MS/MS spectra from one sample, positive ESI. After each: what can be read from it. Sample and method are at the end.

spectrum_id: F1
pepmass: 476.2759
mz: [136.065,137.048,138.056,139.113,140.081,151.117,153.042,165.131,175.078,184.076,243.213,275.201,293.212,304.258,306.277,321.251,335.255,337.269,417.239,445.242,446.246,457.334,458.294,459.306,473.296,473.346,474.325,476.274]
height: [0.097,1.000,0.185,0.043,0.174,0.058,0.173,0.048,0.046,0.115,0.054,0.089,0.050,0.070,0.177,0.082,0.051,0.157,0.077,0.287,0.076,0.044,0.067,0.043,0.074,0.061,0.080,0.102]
Ion formula probably C23H43NO7P+. This scan alone may not settle the call. tR 5.0 min.
Peaks:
  138.056 C7H8NO2+
  139.113 C9H15O+
  184.076 C12H10NO+
  243.213 C18H27+
  275.201 C18H27O2+
  293.212 C18H29O3+
  306.277 C20H36NO+
  335.255 C21H35O3+
  417.239 C21H38O6P+ (loss of C2H5NO)
  476.274 C23H43NO7P+ precursor

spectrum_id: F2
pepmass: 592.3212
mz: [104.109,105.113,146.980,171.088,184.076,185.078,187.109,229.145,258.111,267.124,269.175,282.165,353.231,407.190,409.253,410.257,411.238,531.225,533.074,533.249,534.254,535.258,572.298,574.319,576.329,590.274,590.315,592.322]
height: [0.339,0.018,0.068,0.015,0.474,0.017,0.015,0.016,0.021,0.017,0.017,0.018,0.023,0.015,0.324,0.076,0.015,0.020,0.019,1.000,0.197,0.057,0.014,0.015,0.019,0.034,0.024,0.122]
Tentatively the lipid LPC 18:1;O3 (C26H52NO10P, [M+Na]+). Another ion of the same compound would help confirm this. tR 3.9 min.
Peaks:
  184.076 C12H10NO+
  533.249 C23H43NaO10P+ (loss of C3H9N)

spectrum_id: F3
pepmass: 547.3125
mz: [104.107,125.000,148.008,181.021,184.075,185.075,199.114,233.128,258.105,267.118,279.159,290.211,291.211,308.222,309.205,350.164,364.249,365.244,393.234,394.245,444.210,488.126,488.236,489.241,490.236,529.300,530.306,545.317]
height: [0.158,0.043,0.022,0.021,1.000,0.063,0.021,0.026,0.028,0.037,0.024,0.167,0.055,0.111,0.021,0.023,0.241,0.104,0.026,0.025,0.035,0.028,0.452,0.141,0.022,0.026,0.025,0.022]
Mass differences fit C3H9N to 488.236. Fragments with one fitting formula: 104.107 C5H14NO+. tR 3.5 min.

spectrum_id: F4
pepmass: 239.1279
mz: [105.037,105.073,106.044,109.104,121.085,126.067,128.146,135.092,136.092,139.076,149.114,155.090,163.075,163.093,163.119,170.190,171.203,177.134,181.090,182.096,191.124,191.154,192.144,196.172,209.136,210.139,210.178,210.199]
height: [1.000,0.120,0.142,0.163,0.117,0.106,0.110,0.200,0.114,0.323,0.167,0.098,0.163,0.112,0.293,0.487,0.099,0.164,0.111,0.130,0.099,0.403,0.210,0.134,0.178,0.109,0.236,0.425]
The ion is C13H19O4+. This scan alone may not settle the call. Much of the strong signal is not assigned to this ion. tR 4.4 min.

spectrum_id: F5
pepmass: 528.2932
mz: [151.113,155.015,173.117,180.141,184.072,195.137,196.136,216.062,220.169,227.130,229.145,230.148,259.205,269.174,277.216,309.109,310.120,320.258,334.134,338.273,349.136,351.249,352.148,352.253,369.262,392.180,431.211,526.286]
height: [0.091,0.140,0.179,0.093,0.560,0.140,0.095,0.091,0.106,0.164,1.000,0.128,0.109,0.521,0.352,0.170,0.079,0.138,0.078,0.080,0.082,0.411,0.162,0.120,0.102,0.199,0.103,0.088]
Ion formula probably C23H47NO10P+. tR 3.8 min.
Peaks:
  151.113 C10H15O+
  173.117 C9H17O3+
  184.072 C5H15NO4P+
  195.137 C12H19O2+
  216.062 C5H15NO6P+
  220.169 C14H22NO+
  229.145 C12H21O4+
  259.205 C18H27O+
  269.174 C15H25O4+
  277.216 C18H29O2+
  309.109 C12H22O7P+
  320.258 C20H34NO2+
  351.249 C21H35O4+
  369.262 C21H37O5+

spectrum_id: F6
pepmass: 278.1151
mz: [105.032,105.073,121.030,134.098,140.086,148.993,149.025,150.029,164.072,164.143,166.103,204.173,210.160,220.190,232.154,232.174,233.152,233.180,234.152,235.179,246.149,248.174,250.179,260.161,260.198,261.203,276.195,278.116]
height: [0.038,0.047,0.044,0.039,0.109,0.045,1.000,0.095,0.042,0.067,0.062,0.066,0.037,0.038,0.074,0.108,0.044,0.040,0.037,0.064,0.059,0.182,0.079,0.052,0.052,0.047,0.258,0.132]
C16H17NNaO2+; most likely C16H17NO2 as [M+Na]+. No structure assigned. Another ion of the same compound would help confirm this. tR 4.1 min.
Peaks:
  164.072 C9H10NO2+
  278.116 C16H17NNaO2+ precursor

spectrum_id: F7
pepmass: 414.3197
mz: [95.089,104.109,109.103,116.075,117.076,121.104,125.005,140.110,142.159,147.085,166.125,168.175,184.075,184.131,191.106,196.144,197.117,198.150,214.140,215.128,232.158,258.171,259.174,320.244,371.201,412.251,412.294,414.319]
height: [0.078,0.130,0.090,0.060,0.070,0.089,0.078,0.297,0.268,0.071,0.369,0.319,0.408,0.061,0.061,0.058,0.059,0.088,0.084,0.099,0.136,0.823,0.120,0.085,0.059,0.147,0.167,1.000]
Fragments with one fitting formula: 168.175 C11H22N+, 142.159 C9H20N+. tR 4.4 min.

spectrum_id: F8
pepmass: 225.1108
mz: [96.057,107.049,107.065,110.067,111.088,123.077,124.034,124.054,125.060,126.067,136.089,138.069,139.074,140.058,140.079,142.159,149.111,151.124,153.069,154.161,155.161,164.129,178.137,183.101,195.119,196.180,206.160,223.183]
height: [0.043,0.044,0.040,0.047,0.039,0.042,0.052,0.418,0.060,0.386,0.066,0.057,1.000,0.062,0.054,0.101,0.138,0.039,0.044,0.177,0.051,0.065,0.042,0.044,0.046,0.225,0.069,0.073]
Ion formula probably C12H17O4+. tR 4.2 min.
Peaks:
  107.049 C7H7O+
  125.060 C7H9O2+
  139.074 C8H11O2+ (loss of C4H6O2)
  153.069 C12H9+ (loss of H8O4)
  183.101 C10H15O3+ (loss of C2H2O)

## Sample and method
Source given for the study: animalia
Mass spectrometer: maXis
Preparation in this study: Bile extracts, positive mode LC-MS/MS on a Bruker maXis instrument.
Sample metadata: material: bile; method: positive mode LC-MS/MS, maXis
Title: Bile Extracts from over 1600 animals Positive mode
